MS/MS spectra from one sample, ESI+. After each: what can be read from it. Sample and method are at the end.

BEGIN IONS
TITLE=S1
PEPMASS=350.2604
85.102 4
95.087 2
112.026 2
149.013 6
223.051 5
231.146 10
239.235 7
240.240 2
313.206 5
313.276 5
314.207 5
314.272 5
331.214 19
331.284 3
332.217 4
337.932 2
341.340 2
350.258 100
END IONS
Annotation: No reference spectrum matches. Formula: undetermined. Fragments with one fitting formula: 95.087 C7H11+, 85.102 C6H13+. Retention 7.0 min.

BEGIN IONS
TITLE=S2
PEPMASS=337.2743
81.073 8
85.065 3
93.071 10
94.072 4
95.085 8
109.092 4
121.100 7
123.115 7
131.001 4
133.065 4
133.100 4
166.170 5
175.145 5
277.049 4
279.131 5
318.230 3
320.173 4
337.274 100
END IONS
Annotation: Composition C21H37O3+; not identified further. Retention 6.6 min.

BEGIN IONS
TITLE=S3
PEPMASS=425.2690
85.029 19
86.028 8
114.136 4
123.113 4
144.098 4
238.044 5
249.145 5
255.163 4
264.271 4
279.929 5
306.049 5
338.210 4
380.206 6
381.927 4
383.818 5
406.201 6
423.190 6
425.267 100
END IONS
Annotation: Best ion formula, uncertain: C27H37O4+. A better scan would help confirm this. Retention 6.6 min.

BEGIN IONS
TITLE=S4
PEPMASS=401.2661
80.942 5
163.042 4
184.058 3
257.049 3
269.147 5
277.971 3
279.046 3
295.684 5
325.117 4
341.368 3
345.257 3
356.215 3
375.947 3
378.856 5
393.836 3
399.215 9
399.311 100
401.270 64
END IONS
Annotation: Composition C23H38NaO4+; not identified further. This ion alone may not settle the call. Retention 6.7 min.

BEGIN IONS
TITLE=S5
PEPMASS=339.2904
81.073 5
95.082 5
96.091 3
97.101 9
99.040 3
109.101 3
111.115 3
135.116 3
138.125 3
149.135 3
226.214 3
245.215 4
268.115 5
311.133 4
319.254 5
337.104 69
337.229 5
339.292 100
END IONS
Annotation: Composition C21H39O3+; not identified further. A better scan would help confirm this. Retention 7.1 min.

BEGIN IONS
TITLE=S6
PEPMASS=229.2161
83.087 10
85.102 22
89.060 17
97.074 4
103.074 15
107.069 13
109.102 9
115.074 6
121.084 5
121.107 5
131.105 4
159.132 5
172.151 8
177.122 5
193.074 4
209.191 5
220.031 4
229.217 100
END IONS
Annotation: C14H29O2+; most likely C14H28O2 as [M+H]+. No structure assigned. Retention 6.8 min.

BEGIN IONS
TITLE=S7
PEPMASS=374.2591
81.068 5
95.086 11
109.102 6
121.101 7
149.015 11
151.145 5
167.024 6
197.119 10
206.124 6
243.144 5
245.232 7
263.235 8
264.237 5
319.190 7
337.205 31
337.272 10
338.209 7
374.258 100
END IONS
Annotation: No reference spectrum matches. Formula: undetermined. Fragments with one fitting formula: 121.101 C9H13+, 109.102 C8H13+, 95.086 C7H11+. Retention 6.7 min.

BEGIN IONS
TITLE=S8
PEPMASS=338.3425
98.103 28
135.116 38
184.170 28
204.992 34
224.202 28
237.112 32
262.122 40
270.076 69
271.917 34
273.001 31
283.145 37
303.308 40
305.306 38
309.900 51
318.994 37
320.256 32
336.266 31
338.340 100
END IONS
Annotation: Best ion formula, uncertain: C22H44NO+. A better scan would help confirm this. Retention 7.0 min.

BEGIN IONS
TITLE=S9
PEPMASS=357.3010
79.053 8 C6H7+
81.070 10 C6H9+
83.085 16 C6H11+
95.085 16 C7H11+
97.102 17 C7H13+
107.087 13
121.102 12 C9H13+
123.116 8 C9H15+
135.114 12
139.112 10 C9H15O+
151.146 9
247.242 33 C18H31+ (C3H10O4 lost)
248.241 7
265.255 100
266.255 24
339.290 65 C21H39O3+ (H2O lost)
340.294 14
357.300 14 precursor
END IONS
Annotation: Composition C21H41O4+; not identified further. Class: Glycerolipids. Retention 7.1 min.

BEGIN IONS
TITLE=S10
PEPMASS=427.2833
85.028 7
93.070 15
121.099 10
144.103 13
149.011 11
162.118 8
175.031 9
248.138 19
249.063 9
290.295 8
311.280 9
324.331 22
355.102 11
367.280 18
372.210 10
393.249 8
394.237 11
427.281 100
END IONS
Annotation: Best ion formula, uncertain: C25H40NaO4+. A better scan would help confirm this. Retention 6.8 min.

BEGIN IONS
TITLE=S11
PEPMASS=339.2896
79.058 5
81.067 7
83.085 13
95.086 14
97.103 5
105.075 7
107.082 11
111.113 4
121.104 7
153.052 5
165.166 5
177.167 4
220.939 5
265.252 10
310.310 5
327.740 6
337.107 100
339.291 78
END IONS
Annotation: C21H39O3+; most likely C21H38O3 as [M+H]+. No structure assigned. Retention 7.1 min.

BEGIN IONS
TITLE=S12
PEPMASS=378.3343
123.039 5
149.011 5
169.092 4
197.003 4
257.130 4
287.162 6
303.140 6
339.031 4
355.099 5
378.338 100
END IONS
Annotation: Composition C22H45NNaO2+; not identified further. This ion alone may not settle the call. Retention 7.0 min.

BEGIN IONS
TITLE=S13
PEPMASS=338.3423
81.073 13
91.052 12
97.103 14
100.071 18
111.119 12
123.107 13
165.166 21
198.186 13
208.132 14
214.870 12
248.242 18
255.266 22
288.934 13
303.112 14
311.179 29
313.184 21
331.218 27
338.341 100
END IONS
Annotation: Composition C22H44NO+; not identified further. A better scan would help confirm this. Retention 7.0 min.

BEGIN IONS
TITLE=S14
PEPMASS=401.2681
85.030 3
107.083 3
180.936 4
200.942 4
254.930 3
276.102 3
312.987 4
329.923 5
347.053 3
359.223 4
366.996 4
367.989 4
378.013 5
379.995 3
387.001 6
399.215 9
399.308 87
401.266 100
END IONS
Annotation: Composition C23H38NaO4+; not identified further. This ion alone may not settle the call. Retention 6.7 min.

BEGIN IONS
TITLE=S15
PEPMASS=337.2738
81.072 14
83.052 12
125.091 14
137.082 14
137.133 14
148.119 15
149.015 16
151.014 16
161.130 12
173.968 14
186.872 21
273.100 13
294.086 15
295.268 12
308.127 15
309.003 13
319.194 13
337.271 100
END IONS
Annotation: Best ion formula, uncertain: C21H37O3+. Retention 6.7 min.

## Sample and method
Source: Homo sapiens
Acquired on: impact
Study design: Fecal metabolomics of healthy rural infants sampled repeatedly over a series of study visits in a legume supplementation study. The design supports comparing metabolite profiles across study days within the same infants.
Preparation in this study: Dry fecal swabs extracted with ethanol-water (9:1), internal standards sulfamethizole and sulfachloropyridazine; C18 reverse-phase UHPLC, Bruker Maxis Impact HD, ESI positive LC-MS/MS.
Clinical group: healthy
Time: day 6
Material: feces
Extract: ethanol-water (9:1)
Method: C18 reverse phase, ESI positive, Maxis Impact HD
Project: Malawi Legume Study
